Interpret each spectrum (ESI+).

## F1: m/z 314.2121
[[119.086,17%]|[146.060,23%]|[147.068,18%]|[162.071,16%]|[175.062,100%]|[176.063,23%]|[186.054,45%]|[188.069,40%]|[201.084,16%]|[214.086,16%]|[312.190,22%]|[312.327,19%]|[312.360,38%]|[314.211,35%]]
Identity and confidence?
Composition C20H28NO2+; not identified further. Much of the strong signal is not assigned to this ion. Observed at 9.8 min.

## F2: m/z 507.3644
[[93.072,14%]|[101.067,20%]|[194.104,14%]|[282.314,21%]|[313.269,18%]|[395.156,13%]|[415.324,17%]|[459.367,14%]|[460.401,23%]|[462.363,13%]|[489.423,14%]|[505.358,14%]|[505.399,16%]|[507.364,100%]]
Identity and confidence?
Tentative composition C28H52NaO6+. The call may need more than this one scan. Much of the strong signal is not assigned to this ion. Observed at 9.9 min.

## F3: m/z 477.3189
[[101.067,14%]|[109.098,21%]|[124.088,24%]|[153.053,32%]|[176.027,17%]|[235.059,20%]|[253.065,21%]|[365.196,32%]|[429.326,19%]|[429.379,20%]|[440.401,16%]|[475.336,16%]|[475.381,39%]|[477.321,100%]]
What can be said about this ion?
Tentative composition C26H46NaO6+. This scan alone may not settle the call. Observed at 9.9 min.

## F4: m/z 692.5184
[[113.127,14%]|[126.133,16%]|[167.084,14%]|[184.072,15%] <C5H15NO4P+>|[239.237,27%] <C16H31O+>|[255.238,14%]|[282.274,16%]|[313.273,27%] <C19H37O3+>|[438.700,14%]|[549.487,81%] <C35H65O4+>|[550.492,14%]|[551.499,100%] <C35H67O4+>|[552.502,44%]|[553.512,19%]]
Which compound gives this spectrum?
Tentative composition C37H75NO8P+. Estimated probability 0.85. Observed at 9.9 min.

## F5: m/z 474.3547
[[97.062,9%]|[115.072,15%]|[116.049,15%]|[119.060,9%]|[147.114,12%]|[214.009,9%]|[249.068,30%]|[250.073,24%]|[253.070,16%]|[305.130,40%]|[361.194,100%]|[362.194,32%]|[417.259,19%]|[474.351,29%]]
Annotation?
By mass alone: 119.060 C7H7N2+, 116.049 C8H6N+. Formula: undetermined. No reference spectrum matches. Observed at 10.0 min.

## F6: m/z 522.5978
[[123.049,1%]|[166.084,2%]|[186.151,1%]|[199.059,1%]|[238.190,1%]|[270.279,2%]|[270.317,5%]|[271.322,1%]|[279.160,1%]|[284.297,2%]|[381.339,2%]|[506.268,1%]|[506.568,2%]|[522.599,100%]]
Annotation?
Tentative composition C36H76N+. Observed at 10.1 min.

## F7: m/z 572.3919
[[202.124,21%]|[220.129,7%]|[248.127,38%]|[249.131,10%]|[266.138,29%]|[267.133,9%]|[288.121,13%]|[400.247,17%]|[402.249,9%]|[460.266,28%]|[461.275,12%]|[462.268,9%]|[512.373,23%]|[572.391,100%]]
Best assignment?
Candidate ion formulas, none certain: C29H54N3O8+ 0.08. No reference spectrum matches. Observed at 10.1 min.

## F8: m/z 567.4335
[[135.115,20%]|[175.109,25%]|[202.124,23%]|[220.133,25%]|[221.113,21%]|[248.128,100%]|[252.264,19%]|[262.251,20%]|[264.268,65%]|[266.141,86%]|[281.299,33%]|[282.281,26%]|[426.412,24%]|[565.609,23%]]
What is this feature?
Neutral losses: C2H8NO4P to 426.412. Formula: undetermined. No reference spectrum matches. Observed at 10.1 min.

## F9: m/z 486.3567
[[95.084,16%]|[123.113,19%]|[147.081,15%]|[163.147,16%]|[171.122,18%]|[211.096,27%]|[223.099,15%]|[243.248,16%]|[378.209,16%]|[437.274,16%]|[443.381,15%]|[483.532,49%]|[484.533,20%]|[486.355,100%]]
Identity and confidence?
Tentative composition C28H49NNaO4+. This ion alone may not settle the call. Observed at 10.2 min.

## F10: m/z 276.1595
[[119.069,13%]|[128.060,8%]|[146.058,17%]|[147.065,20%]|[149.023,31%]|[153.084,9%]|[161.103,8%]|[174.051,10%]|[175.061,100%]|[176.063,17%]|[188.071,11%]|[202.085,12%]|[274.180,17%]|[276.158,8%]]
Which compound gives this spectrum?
Composition C16H22NO3+; not identified further. This scan alone may not settle the call. Much of the strong signal is not assigned to this ion. Observed at 10.3 min.

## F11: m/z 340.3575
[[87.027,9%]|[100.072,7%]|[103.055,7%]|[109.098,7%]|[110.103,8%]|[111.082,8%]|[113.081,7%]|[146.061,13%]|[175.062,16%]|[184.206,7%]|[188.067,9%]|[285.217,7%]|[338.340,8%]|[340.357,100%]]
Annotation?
Tentative composition C22H46NO+. This scan alone may not settle the call. Observed at 10.4 min.

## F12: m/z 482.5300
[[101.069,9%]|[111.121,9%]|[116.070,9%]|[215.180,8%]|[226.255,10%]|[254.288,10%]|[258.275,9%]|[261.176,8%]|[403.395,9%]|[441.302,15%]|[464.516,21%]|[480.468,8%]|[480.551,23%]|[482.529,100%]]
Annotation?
Tentative composition C32H68NO+. This scan alone may not settle the call. Observed at 10.5 min.

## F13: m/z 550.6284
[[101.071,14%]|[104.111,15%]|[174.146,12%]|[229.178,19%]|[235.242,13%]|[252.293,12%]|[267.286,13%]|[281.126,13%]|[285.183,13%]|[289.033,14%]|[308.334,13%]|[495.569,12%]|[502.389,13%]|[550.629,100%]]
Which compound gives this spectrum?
Tentative composition C38H80N+. Much of the strong signal is not assigned to this ion. Observed at 10.7 min.

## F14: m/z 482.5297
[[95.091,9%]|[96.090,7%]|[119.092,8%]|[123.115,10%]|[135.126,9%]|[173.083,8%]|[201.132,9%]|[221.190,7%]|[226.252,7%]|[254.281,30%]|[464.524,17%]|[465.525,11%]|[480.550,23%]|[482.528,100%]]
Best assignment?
Tentative composition C32H68NO+. This scan alone may not settle the call. Observed at 11.6 min.

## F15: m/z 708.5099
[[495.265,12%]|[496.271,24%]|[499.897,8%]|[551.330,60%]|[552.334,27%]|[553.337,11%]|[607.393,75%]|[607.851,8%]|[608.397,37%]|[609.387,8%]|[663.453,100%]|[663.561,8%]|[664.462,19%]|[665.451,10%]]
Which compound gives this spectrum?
Neutral losses: C2H7N to 663.453. Formula: undetermined. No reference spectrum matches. Observed at 11.8 min.

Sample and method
Sample origin: Pseudomonas aeruginosa
MS platform: maXis
Treatment: bicarbonate
Strain: PAO1
Data set: Bicarbonate and Pseudomonas 3D
MassIVE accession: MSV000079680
